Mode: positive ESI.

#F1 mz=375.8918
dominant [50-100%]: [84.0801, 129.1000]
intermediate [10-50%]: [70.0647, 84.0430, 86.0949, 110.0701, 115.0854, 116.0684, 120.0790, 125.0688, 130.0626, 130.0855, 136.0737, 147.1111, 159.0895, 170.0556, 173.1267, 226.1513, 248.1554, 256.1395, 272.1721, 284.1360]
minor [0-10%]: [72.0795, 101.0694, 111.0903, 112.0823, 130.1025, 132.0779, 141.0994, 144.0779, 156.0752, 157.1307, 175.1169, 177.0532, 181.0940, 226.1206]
Small ions: 115.0854 C5H11N2O+, 84.0801 C5H10N+, 72.0795 C4H10N+, 70.0647 C4H8N+. RT = 160 s

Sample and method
Source given for the study: food metagenome
Instrument: maXis
Preparation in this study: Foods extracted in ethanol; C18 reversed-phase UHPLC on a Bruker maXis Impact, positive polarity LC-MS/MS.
Run details: dose: 1x dilution; method: C18 RP-UHPLC, positive mode, maXis Impact; material: food; extract: ethanol
Title: FOOD Project - Plate 1
